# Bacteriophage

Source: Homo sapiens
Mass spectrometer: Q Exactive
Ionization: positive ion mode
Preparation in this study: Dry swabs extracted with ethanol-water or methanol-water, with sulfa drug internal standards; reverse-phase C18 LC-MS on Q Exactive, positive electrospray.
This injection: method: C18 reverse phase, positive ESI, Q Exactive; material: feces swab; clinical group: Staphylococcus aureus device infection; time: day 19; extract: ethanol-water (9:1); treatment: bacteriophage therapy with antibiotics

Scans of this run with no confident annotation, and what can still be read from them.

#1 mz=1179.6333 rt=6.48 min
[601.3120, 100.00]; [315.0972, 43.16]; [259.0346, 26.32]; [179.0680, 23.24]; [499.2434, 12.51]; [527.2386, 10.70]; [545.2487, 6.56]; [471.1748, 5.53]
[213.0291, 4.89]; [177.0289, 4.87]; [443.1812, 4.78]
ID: Tentative composition C56H102NaO20P2+. Another ion of the same compound would help confirm this. Much of the strong signal is not assigned to this ion.

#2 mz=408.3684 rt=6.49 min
[89.0598, 100.00]; [133.0860, 44.87]; [195.1227, 40.41] <C8H19O5+>; [71.0859, 37.23] <C5H11+>; [391.3412, 33.18] <C22H47O5+ (NH3 lost)>; [57.0705, 32.86] <C4H9+>; [103.0756, 22.51] <C5H11O2+>; [85.1012, 21.44] <C6H13+>
[59.0497, 12.98] <C3H7O+>; [177.1124, 9.68]; [209.1387, 9.28] <C9H21O5+>; [151.0969, 6.23] <C6H15O4+>; [69.0705, 5.90] <C5H9+>; [285.2787, 5.65]; [107.0703, 4.40] <C4H11O3+>; [363.8973, 4.03]
ID: Tentatively 2-[2-[2-(2-tetradecoxyethoxy)ethoxy]ethoxy]ethanol, CCCCCCCCCCCCCCOCCOCCOCCOCCO or a related isomer (C22H46O5, [M+NH4]+). (p = 0.68).
Ranked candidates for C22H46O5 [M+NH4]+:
- 2-[2-[2-(2-tetradecoxyethoxy)ethoxy]ethoxy]ethanol, CCCCCCCCCCCCCCOCCOCCOCCOCCO 0.68
- other 0.32

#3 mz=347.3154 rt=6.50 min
[89.0599, 100.00]; [71.0859, 32.30] <C5H11+>; [57.0704, 30.96] <C4H9+>; [151.0966, 28.83] <C6H15O4+>; [85.1014, 18.49] <C6H13+>; [133.0860, 16.43]; [107.0703, 5.41] <C4H11O3+>
ID: Likely 2-[2-(2-tetradecoxyethoxy)ethoxy]ethanol, CCCCCCCCCCCCCCOCCOCCOCCO or a close isomer (C20H42O4, [M+H]+). (p = 0.71).
Ranked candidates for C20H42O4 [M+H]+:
- 2-[2-(2-tetradecoxyethoxy)ethoxy]ethanol, CCCCCCCCCCCCCCOCCOCCOCCO 0.71
- other 0.29

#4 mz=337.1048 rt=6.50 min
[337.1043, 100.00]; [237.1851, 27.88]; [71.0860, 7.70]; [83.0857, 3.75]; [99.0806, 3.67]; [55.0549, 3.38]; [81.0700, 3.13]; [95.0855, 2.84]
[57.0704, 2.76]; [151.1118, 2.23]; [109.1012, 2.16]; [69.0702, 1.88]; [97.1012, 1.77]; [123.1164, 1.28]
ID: Ion C18H18NaO5+, likely [M+Na]+ of C18H18O5; structure open.

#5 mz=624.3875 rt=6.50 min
[262.9955, 100.00] <C8H8O8P+>; [180.9898, 69.68] <C4H6O6P+>; [235.0010, 29.61] <C7H8O7P+>; [449.1939, 26.66]; [319.0574, 22.96] <C12H16O8P+>; [244.9852, 17.36] <C8H6O7P+>; [219.0061, 16.56] <C7H8O6P+>; [162.9794, 13.35] <C4H4O5P+>
[375.1192, 13.24]; [237.0527, 12.59] <C8H14O6P+>; [293.1157, 10.49] <C12H22O6P+>; [89.0597, 8.59] <C4H9O2+>; [152.9951, 8.45] <C3H6O5P+>; [393.1325, 7.26]; [523.2740, 5.90]; [216.9901, 5.89] <C7H6O6P+>
[199.0005, 5.38] <C4H8O7P+>; [191.0106, 5.11] <C6H8O5P+>; [275.0686, 4.90] <C11H16O6P+>; [154.0056, 4.85]; [57.0705, 4.60] <C4H9+>; [505.2566, 4.59]; [81.0701, 4.52] <C6H9+>
ID: Tentative composition C30H59NO10P+. (p = 0.67)

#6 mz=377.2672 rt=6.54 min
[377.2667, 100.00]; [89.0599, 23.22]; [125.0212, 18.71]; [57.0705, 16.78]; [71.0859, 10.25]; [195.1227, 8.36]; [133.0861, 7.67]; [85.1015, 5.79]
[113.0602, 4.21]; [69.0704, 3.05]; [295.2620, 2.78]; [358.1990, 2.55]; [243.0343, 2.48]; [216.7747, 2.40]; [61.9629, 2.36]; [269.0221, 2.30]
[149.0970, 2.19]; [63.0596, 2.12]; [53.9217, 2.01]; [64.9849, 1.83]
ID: By mass alone: 133.0861 C6H13O3+, 113.0602 C6H9O2+, 89.0599 C4H9O2+, 85.1015 C6H13+, 71.0859 C5H11+, 69.0704 C5H9+, 57.0705 C4H9+.

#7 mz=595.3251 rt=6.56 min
[180.9899, 100.00] <C4H6O6P+>; [99.0078, 81.69] <C4H3O3+>; [89.0236, 51.71] <C3H5O3+>; [57.0705, 31.27] <C4H9+>; [152.9953, 20.53] <C3H6O5P+>; [162.9795, 15.48] <C4H4O5P+>; [237.0523, 12.34] <C8H14O6P+>; [155.0708, 11.83] <C8H11O3+>
[199.0009, 8.72] <C4H8O7P+>; [71.0132, 8.27] <C3H3O2+>; [173.0813, 8.24] <C8H13O4+>; [409.1271, 7.59] <C16H26O10P+>; [98.9844, 7.57] <H4O4P+>; [117.0182, 7.29] <C4H5O4+>; [353.0652, 6.40]; [145.0862, 6.05] <C7H13O3+>
[253.0471, 4.13] <C8H14O7P+>
ID: Tentative composition C28H52O11P+. (p = 0.65)

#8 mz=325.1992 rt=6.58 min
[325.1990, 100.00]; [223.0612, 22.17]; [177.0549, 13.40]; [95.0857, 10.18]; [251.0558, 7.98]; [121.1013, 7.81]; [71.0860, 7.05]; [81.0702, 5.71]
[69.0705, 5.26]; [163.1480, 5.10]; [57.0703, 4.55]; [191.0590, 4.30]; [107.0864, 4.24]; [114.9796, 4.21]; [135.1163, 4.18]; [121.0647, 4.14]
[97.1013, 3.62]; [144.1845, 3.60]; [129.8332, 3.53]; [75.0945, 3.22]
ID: By mass alone: 163.1480 C12H19+, 121.1013 C9H13+, 121.0647 C8H9O+, 97.1013 C7H13+, 95.0857 C7H11+, 81.0702 C6H9+, 71.0860 C5H11+, 69.0705 C5H9+, 57.0703 C4H9+.

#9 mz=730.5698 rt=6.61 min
[89.0599, 100.00] <C4H9O2+>; [133.0861, 53.71] <C6H13O3+>; [57.0705, 25.98] <C4H9+>; [71.0859, 21.03] <C5H11+>; [85.1015, 18.46] <C6H13+>; [177.1124, 11.09] <C8H17O4+>; [73.0652, 10.10] <C4H9O+>; [87.0442, 8.47] <C4H7O2+>
[117.0911, 7.64] <C6H13O2+>; [97.1014, 4.71] <C7H13+>; [69.0702, 4.32] <C5H9+>
ID: Tentative composition C37H80NO12+. (p = 0.58).
Ranked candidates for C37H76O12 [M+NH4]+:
- CCCCCCCCCCCCCCCOCCOCCOCCOCCOCCOCCOCCOCCOCCOCCOCCO 0.50
- other 0.50

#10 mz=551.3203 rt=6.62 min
[551.3196, 100.00] <C28H48NaO9+ (precursor)>; [449.2526, 15.81]; [477.2455, 13.07] <C24H38NaO8+ (C4H10O lost)>; [451.2655, 3.76]; [495.2556, 2.20] <C24H40NaO9+ (C4H8 lost)>; [393.1890, 1.82] <C19H30NaO7+>; [421.1818, 1.64]; [89.0599, 1.34] <C4H9O2+>
[71.0861, 1.26] <C5H11+>; [500.9194, 1.10]; [94.1095, 1.05]; [318.6637, 1.04]
ID: Ion C28H48NaO9+, likely [M+Na]+ of C28H48O9; structure open. Another ion of the same compound would help confirm this. (p = 0.75)

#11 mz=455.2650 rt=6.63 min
[437.3425, 100.00]; [251.0557, 86.72]; [223.0606, 83.54] <C11H11O5+>; [177.0550, 78.32] <C10H9O3+>; [269.0666, 48.00] <C12H13O7+>; [95.0858, 41.50] <C7H11+>; [109.1010, 33.11] <C8H13+>; [207.0647, 31.62] <C11H11O4+>
[179.0705, 29.44] <C10H11O3+>; [205.0495, 26.83] <C11H9O4+>; [195.0655, 20.24] <C10H11O4+>; [121.1016, 18.68] <C9H13+>; [119.0857, 16.69] <C9H11+>; [57.0704, 16.15] <C4H9+>; [133.1011, 15.78] <C10H13+>; [419.3330, 14.93]
[69.0703, 14.12] <C5H9+>; [241.0723, 13.42]; [169.0500, 12.99] <C8H9O4+>; [123.1168, 12.82] <C9H15+>; [81.0703, 12.74] <C6H9+>; [271.2064, 12.59] <C19H27O+>; [135.1172, 12.44] <C10H15+>; [351.2710, 11.89]
[151.0758, 11.72] <C9H11O2+>; [279.1228, 11.60] <C15H19O5+>; [107.0855, 10.96] <C8H11+>; [191.1795, 10.14] <C14H23+>; [203.1793, 9.66] <C15H23+>; [93.0699, 9.22] <C7H9+>; [187.1480, 8.99] <C14H19+>; [147.1172, 8.94] <C11H15+>
[67.0548, 8.73] <C5H7+>; [231.2105, 8.58] <C17H27+>; [83.0859, 8.07] <C6H11+>; [111.0804, 7.87] <C7H11O+>
ID: Tentative composition C24H39O8+. (p = 0.50)

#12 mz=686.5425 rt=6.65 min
[89.0599, 100.00] <C4H9O2+>; [133.0861, 49.41] <C6H13O3+>; [71.0860, 28.71] <C5H11+>; [57.0705, 21.66] <C4H9+>; [85.1014, 18.69] <C6H13+>; [177.1124, 12.72] <C8H17O4+>; [87.0443, 9.16] <C4H7O2+>; [73.0651, 9.04] <C4H9O+>
[83.0859, 7.53] <C6H11+>; [299.2955, 5.15] <C19H39O2+>; [526.5247, 4.80]; [117.0916, 4.45] <C6H13O2+>; [394.2130, 4.14]; [626.5778, 4.08]; [196.9265, 4.02]
ID: Tentatively CCCCCCCCCCCCCCCOCCOCCOCCOCCOCCOCCOCCOCCOCCOCCO or a related isomer (C35H72O11, [M+NH4]+). (p = 0.52).
Ranked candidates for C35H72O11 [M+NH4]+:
- CCCCCCCCCCCCCCCOCCOCCOCCOCCOCCOCCOCCOCCOCCOCCO 0.40
- other 0.60

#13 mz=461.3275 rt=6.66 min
[443.3146, 100.00]; [401.3058, 44.04] <C26H41O3+ (C2H4O2 lost)>; [69.0703, 40.94] <C5H9+>; [71.0859, 27.71] <C5H11+>; [95.0857, 24.79] <C7H11+>; [57.0705, 24.08] <C4H9+>; [81.0702, 23.95] <C6H9+>; [85.1015, 22.57] <C6H13+>
[243.1378, 22.47] <C16H19O2+>; [111.1168, 19.95] <C8H15+>; [97.1014, 19.79] <C7H13+>; [83.0857, 18.02] <C6H11+>; [383.2959, 17.71] <C26H39O2+ (C2H6O3 lost)>; [261.1491, 17.65] <C16H21O3+>; [135.1167, 17.04] <C10H15+>; [109.1015, 16.59] <C8H13+>
[189.0914, 15.38] <C12H13O2+>; [201.0909, 15.30] <C13H13O2+>; [215.1073, 15.05] <C14H15O2+>; [229.1228, 14.31] <C15H17O2+>; [145.1014, 14.01] <C11H13+>; [415.3206, 13.98] <C27H43O3+ (CH2O2 lost)>; [257.1537, 13.77] <C17H21O2+>; [107.0856, 13.55] <C8H11+>
[247.1328, 12.50] <C15H19O3+>; [159.1171, 12.15] <C12H15+>; [285.1850, 11.81] <C19H25O2+>; [121.1012, 11.72] <C9H13+>; [163.1485, 11.66] <C12H19+>; [123.1168, 11.24] <C9H15+>; [153.0547, 11.10] <C8H9O3+>; [133.1014, 10.77] <C10H13+>
[271.1700, 10.40] <C18H23O2+>; [203.1066, 9.60] <C13H15O2+>; [197.1324, 9.59] <C15H17+>; [125.1327, 9.48] <C9H17+>
ID: The ion is C28H45O5+. (p = 0.99)

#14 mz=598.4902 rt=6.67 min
[89.0599, 100.00]; [133.0861, 49.10]; [71.0859, 25.59] <C5H11+>; [57.0705, 20.39] <C4H9+>; [85.1014, 17.59] <C6H13+>; [177.1124, 17.37]; [73.0653, 7.46] <C4H9O+>; [87.0443, 5.94] <C4H7O2+>
[97.1012, 4.96] <C7H13+>; [117.0907, 4.82] <C6H13O2+>
ID: Tentatively CCCCCCCCCCCCCCCOCCOCCOCCOCCOCCOCCOCCOCCO or a related isomer (C31H64O9, [M+NH4]+). (p = 0.65).
Ranked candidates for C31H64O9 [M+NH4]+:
- CCCCCCCCCCCCCCCOCCOCCOCCOCCOCCOCCOCCOCCO 0.65
- other 0.35

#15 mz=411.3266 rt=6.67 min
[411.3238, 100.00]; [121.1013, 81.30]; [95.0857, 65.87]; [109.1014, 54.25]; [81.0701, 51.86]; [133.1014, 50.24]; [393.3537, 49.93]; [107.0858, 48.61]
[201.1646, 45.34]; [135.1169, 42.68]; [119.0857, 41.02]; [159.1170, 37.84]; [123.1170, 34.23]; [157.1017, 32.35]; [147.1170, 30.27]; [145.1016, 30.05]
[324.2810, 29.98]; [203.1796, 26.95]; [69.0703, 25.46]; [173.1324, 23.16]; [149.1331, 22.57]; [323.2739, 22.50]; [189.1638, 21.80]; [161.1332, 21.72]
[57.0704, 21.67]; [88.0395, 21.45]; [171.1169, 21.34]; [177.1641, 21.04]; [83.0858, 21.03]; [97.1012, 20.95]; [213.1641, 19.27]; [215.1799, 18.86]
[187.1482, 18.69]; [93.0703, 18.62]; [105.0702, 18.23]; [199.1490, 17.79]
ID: By mass alone: 173.1324 C13H17+, 171.1169 C13H15+, 161.1332 C12H17+, 159.1170 C12H15+, 157.1017 C12H13+, 149.1331 C11H17+, 147.1170 C11H15+, 145.1016 C11H13+, 135.1169 C10H15+, 133.1014 C10H13+, 123.1170 C9H15+, 121.1013 C9H13+, 119.0857 C9H11+, 109.1014 C8H13+, 107.0858 C8H11+, 105.0702 C8H9+, 97.1012 C7H13+, 95.0857 C7H11+, 93.0703 C7H9+, 88.0395 C3H6NO2+, 83.0858 C6H11+, 81.0701 C6H9+, 69.0703 C5H9+, 57.0704 C4H9+.

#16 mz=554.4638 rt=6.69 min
[89.0599, 100.00]; [133.0861, 48.07]; [71.0859, 24.51] <C5H11+>; [57.0705, 23.18] <C4H9+>; [85.1014, 17.32] <C6H13+>; [177.1123, 12.79]; [537.4373, 6.90] <C29H61O8+ (NH3 lost)>; [73.0652, 5.86] <C4H9O+>
[327.2009, 5.44] <C14H31O8+>; [97.1013, 5.38] <C7H13+>; [117.0909, 4.56] <C6H13O2+>
ID: Tentatively CCCCCCCCCCCCCCCOCCOCCOCCOCCOCCOCCOCCO or a related isomer (C29H60O8, [M+NH4]+). Class: Organooxygen compounds. (p = 0.65).
Ranked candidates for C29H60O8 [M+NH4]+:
- CCCCCCCCCCCCCCCOCCOCCOCCOCCOCCOCCOCCO 0.65
- other 0.35
